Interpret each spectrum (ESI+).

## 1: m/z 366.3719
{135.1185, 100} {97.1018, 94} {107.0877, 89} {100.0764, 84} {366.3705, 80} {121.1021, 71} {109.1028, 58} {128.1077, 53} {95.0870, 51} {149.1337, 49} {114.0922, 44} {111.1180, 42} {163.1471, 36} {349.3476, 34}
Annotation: Mass differences fit NH3 to 349.3476. By mass alone: 128.1077 C7H14NO+, 114.0922 C6H12NO+, 100.0764 C5H10NO+, 97.1018 C7H13+. No formula scored well. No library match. Observed at 8.9 min.

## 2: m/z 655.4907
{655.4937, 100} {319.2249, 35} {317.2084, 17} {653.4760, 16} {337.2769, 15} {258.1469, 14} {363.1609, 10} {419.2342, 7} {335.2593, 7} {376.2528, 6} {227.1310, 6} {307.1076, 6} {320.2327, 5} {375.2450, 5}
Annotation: Tentative composition C39H68NaO6+. A better scan would help confirm this. Observed at 9.0 min.

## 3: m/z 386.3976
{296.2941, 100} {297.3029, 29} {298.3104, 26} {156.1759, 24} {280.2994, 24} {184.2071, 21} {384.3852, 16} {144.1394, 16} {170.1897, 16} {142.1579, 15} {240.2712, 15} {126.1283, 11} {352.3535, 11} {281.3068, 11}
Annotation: Tentative composition C24H52NO2+. A better scan would help confirm this. Observed at 9.0 min.

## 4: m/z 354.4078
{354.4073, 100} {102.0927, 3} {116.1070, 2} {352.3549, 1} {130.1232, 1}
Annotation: Tentative composition C24H52N+. A better scan would help confirm this. Observed at 9.0 min.

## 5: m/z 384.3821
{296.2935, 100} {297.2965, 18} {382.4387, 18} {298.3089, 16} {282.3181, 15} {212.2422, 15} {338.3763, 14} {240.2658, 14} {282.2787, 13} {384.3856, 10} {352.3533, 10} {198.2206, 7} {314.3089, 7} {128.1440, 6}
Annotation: Ion C24H50NO2+, likely [M+H]+ of C24H49NO2; structure open. A better scan would help confirm this. Observed at 9.0 min.
Fragment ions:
m/z 128.1440 C8H18N+
m/z 198.2206 C13H28N+
m/z 282.2787 C18H36NO+
m/z 296.2935 C19H38NO+
m/z 298.3089 C19H40NO+
m/z 338.3763 C23H48N+
m/z 384.3856 C24H50NO2+ (precursor)

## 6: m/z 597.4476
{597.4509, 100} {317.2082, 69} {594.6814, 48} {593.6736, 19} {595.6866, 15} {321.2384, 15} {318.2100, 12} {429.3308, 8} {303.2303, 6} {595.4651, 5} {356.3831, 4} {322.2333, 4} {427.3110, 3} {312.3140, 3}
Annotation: Tentative composition C36H62NaO5+. Observed at 9.1 min.

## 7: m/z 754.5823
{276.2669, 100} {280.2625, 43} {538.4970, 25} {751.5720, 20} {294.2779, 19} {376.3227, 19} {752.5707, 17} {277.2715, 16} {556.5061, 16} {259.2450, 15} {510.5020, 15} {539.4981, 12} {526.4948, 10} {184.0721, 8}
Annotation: The ion is C43H80NO9+. Observed at 9.1 min.

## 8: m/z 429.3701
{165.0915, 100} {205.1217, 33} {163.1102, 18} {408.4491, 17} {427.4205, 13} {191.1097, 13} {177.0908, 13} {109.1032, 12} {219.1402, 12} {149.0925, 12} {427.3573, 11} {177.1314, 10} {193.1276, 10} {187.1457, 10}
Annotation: Tentative composition C29H49O2+. Observed at 9.1 min.

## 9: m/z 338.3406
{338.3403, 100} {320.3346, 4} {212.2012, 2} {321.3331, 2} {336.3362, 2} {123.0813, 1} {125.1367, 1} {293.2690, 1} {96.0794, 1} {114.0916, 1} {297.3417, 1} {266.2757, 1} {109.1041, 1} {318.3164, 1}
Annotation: Tentative composition C22H44NO+. Observed at 9.1 min.

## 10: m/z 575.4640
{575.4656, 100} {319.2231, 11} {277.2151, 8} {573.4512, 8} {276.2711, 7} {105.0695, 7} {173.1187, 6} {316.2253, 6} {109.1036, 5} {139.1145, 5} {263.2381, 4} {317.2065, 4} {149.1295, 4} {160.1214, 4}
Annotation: Tentative composition C36H63O5+. A better scan would help confirm this. Observed at 9.1 min.

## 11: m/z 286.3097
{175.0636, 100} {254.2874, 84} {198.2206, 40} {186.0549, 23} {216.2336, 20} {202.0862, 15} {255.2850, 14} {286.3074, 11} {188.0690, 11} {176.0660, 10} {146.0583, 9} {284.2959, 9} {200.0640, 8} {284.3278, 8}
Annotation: Tentative composition C18H40NO+. Much of the strong signal is not assigned to this ion. Observed at 9.1 min.

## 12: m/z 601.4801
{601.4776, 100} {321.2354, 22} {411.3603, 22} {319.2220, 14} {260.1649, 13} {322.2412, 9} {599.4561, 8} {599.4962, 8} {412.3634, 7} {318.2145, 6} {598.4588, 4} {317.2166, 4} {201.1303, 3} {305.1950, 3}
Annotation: Tentative composition C36H66NaO5+. A better scan would help confirm this. Observed at 9.1 min.

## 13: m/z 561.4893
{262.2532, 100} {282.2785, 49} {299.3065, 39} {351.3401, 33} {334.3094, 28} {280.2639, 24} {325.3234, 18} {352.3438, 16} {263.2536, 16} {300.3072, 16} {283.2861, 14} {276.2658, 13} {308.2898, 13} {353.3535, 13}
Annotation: No formula scored well. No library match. Observed at 9.2 min.

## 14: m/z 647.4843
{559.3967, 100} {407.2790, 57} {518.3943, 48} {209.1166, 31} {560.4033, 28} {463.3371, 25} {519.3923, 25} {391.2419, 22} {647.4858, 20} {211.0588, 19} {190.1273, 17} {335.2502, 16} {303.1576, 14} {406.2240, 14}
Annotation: Tentative composition C37H68NaO7+. Observed at 9.2 min.
Fragment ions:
m/z 209.1166 C12H17O3+
m/z 211.0588 C8H12NaO5+
m/z 463.3371 C26H48NaO5+
m/z 559.3967 C32H56NaO6+
m/z 560.4033 C32H57NaO6+•
m/z 647.4858 C37H68NaO7+ (precursor)

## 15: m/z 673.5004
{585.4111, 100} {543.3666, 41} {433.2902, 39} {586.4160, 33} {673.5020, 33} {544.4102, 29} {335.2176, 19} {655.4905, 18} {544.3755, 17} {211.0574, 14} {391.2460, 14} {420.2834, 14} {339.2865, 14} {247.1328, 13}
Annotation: Mass differences fit H2O to 655.4905. Ranked ion formulas (unconfirmed): C39H70NaO7+ (score 0.41, explains 90%). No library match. Observed at 9.2 min.

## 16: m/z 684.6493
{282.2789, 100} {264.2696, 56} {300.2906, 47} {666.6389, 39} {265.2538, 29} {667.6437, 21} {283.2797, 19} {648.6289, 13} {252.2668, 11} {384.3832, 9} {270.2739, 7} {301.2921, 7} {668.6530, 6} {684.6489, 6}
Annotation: A weak lead: Cer 42:0;O4, C42H85NO5, [M+H]+. Observed at 9.3 min.
Fragment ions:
m/z 264.2696 C18H34N+
m/z 265.2538 C18H33O+
m/z 282.2789 C18H36NO+
m/z 300.2906 C18H38NO2+
m/z 384.3832 C24H50NO2+
m/z 648.6289 C42H82NO3+
m/z 666.6389 C42H84NO4+
m/z 684.6489 C42H86NO5+ (precursor)

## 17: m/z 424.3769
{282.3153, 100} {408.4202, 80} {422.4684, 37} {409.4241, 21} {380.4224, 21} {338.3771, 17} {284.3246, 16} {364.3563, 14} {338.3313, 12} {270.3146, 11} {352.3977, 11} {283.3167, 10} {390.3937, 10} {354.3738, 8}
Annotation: Tentative composition C26H50NO3+. Much of the strong signal is not assigned to this ion. Observed at 9.3 min.

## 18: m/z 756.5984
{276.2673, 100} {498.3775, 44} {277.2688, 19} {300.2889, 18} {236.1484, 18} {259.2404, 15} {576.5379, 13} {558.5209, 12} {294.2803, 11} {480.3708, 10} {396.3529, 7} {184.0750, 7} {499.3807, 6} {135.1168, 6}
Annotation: Probably HexCer 37:2;O3, C43H81NO9, as [M+H]+. Observed at 9.3 min.
Fragment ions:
m/z 135.1168 C10H15+
m/z 184.0750 C12H10NO+
m/z 236.1484 C10H22NO5+
m/z 276.2673 C19H34N+
m/z 294.2803 C19H36NO+
m/z 300.2889 C18H38NO2+
m/z 480.3708 C28H50NO5+
m/z 498.3775 C28H52NO6+
m/z 576.5379 C37H70NO3+

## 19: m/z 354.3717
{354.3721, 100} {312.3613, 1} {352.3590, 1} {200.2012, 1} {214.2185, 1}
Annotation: Ion C23H48NO+, likely [M+H]+ of C23H47NO; structure open. Observed at 9.3 min.
Candidates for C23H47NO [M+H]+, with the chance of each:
CCCCCCCCCCCCCCCCCCCCCNC(C)=O (in silico): 5%
N-icosyl-N-methylacetamide, CCCCCCCCCCCCCCCCCCCCN(C)C(C)=O: 5%
other: 90%
Fragment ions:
m/z 200.2012 C12H26NO+
m/z 312.3613 C21H46N+
m/z 354.3721 C23H48NO+ (precursor)

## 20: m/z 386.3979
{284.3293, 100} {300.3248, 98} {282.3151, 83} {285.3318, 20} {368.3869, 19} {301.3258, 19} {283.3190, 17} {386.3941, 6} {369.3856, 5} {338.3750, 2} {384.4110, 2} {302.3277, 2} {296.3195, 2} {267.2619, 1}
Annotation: Tentative composition C24H52NO2+. This ion alone may not settle the call. Observed at 9.3 min.
Fragment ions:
m/z 282.3151 C19H40N+
m/z 300.3248 C19H42NO+
m/z 368.3869 C24H50NO+

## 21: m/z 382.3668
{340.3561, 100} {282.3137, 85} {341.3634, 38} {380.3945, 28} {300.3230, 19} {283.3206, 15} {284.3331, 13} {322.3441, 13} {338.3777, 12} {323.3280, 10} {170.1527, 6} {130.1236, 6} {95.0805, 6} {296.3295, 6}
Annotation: Ion C24H48NO2+, likely [M+H]+ of C24H47NO2; structure open. Observed at 9.4 min.

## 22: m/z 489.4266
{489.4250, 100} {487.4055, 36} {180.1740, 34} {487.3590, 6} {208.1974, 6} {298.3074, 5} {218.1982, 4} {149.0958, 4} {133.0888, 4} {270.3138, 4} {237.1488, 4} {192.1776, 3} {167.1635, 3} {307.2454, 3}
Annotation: Tentative composition C30H58NaO3+. This ion alone may not settle the call. Observed at 9.4 min.

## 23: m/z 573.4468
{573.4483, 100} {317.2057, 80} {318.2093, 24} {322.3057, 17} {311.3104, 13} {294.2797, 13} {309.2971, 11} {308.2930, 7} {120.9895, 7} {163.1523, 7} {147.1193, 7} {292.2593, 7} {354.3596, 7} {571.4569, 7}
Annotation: Tentative composition C36H61O5+. A better scan would help confirm this. Much of the strong signal is not assigned to this ion. Observed at 9.4 min.

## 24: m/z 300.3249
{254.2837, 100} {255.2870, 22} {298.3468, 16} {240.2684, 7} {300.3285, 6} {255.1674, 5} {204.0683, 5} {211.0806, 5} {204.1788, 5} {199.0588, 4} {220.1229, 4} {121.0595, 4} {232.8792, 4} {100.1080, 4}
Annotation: Tentative composition C19H42NO+. May be an in-source fragment. Observed at 9.4 min.
Fragment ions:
m/z 240.2684 C16H34N+
m/z 254.2837 C17H36N+
m/z 300.3285 C19H42NO+ (precursor)

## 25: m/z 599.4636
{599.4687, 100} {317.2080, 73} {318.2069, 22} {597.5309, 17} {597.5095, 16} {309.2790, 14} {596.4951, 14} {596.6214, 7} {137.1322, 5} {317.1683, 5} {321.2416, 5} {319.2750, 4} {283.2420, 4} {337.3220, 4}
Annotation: Tentative composition C38H63O5+. A better scan would help confirm this. Observed at 9.4 min.

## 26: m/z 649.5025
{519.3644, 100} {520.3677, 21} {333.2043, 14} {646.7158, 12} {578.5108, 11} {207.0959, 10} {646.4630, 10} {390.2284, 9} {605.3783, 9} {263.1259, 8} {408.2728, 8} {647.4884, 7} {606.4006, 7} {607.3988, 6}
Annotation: Tentative composition C37H70NaO7+. A better scan would help confirm this. Observed at 9.5 min.
Fragment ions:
m/z 263.1259 C13H20NaO4+
m/z 519.3644 C29H52NaO6+

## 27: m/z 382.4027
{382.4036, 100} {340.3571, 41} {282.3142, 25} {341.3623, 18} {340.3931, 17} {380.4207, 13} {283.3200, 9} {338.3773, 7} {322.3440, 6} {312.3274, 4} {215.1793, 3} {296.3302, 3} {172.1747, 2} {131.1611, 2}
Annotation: Tentative composition C25H52NO+. A better scan would help confirm this. Observed at 9.5 min.
Fragment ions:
m/z 282.3142 C19H40N+
m/z 296.3302 C20H42N+
m/z 312.3274 C20H42NO+
m/z 338.3773 C23H48N+
m/z 340.3571 C22H46NO+
m/z 340.3931 C23H50N+
m/z 382.4036 C25H52NO+ (precursor)

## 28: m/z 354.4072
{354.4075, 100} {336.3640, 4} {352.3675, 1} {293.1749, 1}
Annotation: Tentative composition C24H52N+. Observed at 9.6 min.

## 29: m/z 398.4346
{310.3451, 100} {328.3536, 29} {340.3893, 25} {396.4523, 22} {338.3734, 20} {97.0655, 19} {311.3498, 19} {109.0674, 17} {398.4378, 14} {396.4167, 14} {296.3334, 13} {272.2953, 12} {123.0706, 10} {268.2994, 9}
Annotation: Tentative composition C26H56NO+. Observed at 9.6 min.

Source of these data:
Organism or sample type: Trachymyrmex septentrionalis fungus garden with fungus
Acquired on: maXis
Study design: Fungus gardens of the ant Trachymyrmex septentrionalis colonized with the fungal strain JKS1884 were deconstructed into many sub-samples and extracted for metabolomics. The design maps chemistry across fungus garden pieces, with ants, blanks and standards as controls.
Method: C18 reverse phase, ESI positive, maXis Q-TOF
Strain: JKS1884
Material: fungus garden
Extract: dichloromethane-methanol 2:1
Project: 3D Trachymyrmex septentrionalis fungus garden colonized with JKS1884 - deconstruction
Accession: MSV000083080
